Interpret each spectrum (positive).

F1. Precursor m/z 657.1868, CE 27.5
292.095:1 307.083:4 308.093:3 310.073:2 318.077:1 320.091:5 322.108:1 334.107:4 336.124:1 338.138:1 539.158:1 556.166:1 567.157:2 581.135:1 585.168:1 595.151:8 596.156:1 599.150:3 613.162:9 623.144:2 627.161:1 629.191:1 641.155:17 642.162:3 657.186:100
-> Ranked ion formulas (unconfirmed): C38H29N2O9+ (score 0.19, explains 91%).

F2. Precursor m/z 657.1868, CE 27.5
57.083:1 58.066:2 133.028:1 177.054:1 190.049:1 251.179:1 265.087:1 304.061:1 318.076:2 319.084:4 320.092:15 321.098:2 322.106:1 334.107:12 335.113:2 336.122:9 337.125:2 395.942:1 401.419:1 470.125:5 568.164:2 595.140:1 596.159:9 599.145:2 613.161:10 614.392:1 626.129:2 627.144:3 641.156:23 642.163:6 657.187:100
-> Ranked ion formulas (unconfirmed): C38H29N2O9+ (score 0.18, explains 90%).

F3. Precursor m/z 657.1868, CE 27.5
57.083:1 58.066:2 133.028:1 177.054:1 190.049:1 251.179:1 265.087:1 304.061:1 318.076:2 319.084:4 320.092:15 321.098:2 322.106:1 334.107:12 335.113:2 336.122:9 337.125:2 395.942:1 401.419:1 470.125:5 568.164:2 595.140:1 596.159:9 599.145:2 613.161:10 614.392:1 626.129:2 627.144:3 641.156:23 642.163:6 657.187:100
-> Ranked ion formulas (unconfirmed): C38H29N2O9+ (score 0.18, explains 90%).

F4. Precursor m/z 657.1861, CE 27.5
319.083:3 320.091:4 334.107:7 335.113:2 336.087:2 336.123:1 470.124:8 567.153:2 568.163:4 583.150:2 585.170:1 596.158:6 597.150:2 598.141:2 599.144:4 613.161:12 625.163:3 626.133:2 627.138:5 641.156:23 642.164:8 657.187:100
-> Ranked ion formulas (unconfirmed): C38H29N2O9+ (score 0.11, explains 89%).

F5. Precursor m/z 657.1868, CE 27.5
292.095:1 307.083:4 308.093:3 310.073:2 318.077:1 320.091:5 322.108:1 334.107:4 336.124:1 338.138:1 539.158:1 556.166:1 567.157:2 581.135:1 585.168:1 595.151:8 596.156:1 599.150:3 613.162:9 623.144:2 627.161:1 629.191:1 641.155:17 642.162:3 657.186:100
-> Ranked ion formulas (unconfirmed): C38H29N2O9+ (score 0.19, explains 91%).

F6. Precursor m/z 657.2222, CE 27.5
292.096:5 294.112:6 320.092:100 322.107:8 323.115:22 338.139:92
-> Ranked ion formulas (unconfirmed): C39H33N2O8+ (score 0.14, explains 100%).

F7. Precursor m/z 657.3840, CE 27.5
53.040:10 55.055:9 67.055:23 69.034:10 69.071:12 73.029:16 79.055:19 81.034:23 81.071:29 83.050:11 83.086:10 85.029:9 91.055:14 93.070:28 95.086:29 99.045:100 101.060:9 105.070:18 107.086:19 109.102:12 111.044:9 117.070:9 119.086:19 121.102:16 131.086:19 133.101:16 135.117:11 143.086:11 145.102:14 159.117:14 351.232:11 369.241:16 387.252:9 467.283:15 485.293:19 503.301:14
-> Tentative composition C34H57O12+.
Assigned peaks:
- 53.040 C4H5+
- 55.055 C4H7+
- 67.055 C5H7+
- 69.034 C4H5O+
- 69.071 C5H9+
- 73.029 C3H5O2+
- 79.055 C6H7+
- 81.034 C5H5O+
- 81.071 C6H9+
- 83.050 C5H7O+
- 83.086 C6H11+
- 85.029 C4H5O2+
- 91.055 C7H7+
- 93.070 C7H9+
- 95.086 C7H11+
- 99.045 C5H7O2+
- 101.060 C5H9O2+
- 105.070 C8H9+
- 107.086 C8H11+
- 109.102 C8H13+
- 111.044 C6H7O2+
- 117.070 C9H9+
- 119.086 C9H11+
- 121.102 C9H13+
- 131.086 C10H11+
- 133.101 C10H13+
- 135.117 C10H15+
- 143.086 C11H11+
- 145.102 C11H13+
- 159.117 C12H15+
- 351.232 C24H31O2+
- 387.252 C24H35O4+

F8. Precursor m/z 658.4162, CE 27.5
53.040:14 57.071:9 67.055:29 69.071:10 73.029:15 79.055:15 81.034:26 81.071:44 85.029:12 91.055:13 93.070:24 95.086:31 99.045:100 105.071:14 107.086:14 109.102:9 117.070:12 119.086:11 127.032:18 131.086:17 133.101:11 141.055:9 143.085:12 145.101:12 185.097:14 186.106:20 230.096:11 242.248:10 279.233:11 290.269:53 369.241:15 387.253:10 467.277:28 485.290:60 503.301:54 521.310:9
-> Small ions: 145.101 C11H13+, 143.085 C11H11+, 141.055 C7H9O3+, 133.101 C10H13+, 131.086 C10H11+, 119.086 C9H11+, 117.070 C9H9+, 109.102 C8H13+, 107.086 C8H11+, 99.045 C5H7O2+, 95.086 C7H11+, 93.070 C7H9+, 91.055 C7H7+.

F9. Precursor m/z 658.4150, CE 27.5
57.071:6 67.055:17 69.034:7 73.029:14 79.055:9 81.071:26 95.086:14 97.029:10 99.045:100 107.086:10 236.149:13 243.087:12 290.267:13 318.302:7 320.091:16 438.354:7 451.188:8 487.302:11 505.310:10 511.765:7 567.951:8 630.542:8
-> Small ions: 99.045 C5H7O2+, 95.086 C7H11+, 73.029 C3H5O2+, 69.034 C4H5O+.

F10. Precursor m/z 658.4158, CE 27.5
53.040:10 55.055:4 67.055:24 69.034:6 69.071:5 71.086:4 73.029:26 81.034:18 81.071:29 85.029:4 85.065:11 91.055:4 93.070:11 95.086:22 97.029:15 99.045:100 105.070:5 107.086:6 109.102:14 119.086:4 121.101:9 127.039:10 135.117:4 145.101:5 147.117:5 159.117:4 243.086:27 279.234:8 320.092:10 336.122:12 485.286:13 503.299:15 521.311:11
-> Small ions: 147.117 C11H15+, 127.039 C6H7O3+, 121.101 C9H13+, 109.102 C8H13+, 107.086 C8H11+, 99.045 C5H7O2+, 97.029 C5H5O2+, 95.086 C7H11+, 93.070 C7H9+, 85.065 C5H9O+, 81.034 C5H5O+, 73.029 C3H5O2+, 69.071 C5H9+.

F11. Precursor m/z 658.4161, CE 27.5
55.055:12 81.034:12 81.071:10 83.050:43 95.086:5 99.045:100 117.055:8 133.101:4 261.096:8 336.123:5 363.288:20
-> Tentative composition C34H60NO11+.
Assigned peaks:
- 55.055 C4H7+
- 81.034 C5H5O+
- 81.071 C6H9+
- 83.050 C5H7O+
- 95.086 C7H11+
- 99.045 C5H7O2+
- 117.055 C5H9O3+
- 133.101 C10H13+
- 261.096 C11H17O7+
- 336.123 C20H18NO4+
- 363.288 C23H39O3+

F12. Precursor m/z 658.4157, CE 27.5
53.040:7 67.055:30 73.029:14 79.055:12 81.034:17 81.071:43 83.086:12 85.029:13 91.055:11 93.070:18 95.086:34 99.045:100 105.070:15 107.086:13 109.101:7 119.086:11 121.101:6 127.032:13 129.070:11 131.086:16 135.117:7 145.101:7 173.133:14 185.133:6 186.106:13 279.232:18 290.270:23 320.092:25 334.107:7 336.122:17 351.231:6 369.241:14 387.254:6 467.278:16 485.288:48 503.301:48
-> Small ions: 173.133 C13H17+, 145.101 C11H13+, 135.117 C10H15+, 131.086 C10H11+, 129.070 C10H9+, 121.101 C9H13+, 119.086 C9H11+, 109.101 C8H13+, 107.086 C8H11+, 105.070 C8H9+, 99.045 C5H7O2+, 95.086 C7H11+, 93.070 C7H9+, 91.055 C7H7+, 85.029 C4H5O2+, 83.086 C6H11+, 81.071 C6H9+, 81.034 C5H5O+.

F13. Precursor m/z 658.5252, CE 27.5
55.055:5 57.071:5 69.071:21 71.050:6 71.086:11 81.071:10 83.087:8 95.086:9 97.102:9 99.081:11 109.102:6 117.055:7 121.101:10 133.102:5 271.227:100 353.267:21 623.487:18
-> Tentative composition C37H72NO8+.
Assigned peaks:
- 55.055 C4H7+
- 57.071 C4H9+
- 69.071 C5H9+
- 71.050 C4H7O+
- 71.086 C5H11+
- 81.071 C6H9+
- 83.087 C6H11+
- 95.086 C7H11+
- 97.102 C7H13+
- 99.081 C6H11O+
- 109.102 C8H13+
- 117.055 C5H9O3+
- 121.101 C9H13+
- 133.102 C10H13+
- 271.227 C16H31O3+
- 623.487 C37H67O7+

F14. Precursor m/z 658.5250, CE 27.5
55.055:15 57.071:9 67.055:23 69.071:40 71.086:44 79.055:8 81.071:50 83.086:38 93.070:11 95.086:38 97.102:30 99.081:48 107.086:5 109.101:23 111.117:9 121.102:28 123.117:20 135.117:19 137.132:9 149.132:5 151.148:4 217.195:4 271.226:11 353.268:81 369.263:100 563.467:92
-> Tentative composition C37H72NO8+.
Assigned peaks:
- 55.055 C4H7+
- 57.071 C4H9+
- 67.055 C5H7+
- 69.071 C5H9+
- 71.086 C5H11+
- 79.055 C6H7+
- 81.071 C6H9+
- 83.086 C6H11+
- 93.070 C7H9+
- 95.086 C7H11+
- 97.102 C7H13+
- 99.081 C6H11O+
- 107.086 C8H11+
- 109.101 C8H13+
- 111.117 C8H15+
- 121.102 C9H13+
- 123.117 C9H15+
- 135.117 C10H15+
- 137.132 C10H17+
- 149.132 C11H17+
- 151.148 C11H19+
- 217.195 C16H25+
- 353.268 C21H37O4+
- 369.263 C21H37O5+
- 563.467 C35H63O5+

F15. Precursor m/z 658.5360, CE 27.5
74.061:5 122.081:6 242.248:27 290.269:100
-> Ranked ion formulas (unconfirmed): C36H72N3O7+ (score 0.59, explains 80%). Assuming C36H72N3O7+: peaks explained: 290.269 C16H36NO3+, 242.248 C15H32NO+, 122.081 C4H12NO3+, 74.061 C3H8NO+.

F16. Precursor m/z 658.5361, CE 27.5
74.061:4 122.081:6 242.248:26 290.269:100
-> Ranked ion formulas (unconfirmed): C36H72N3O7+ (score 0.59, explains 80%). Assuming C36H72N3O7+: fragments: 290.269 C16H36NO3+, 242.248 C15H32NO+, 122.081 C4H12NO3+, 74.061 C3H8NO+.

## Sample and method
Source given for the study: Coptis chinensis
Mass spectrometer: Q Exactive
Title: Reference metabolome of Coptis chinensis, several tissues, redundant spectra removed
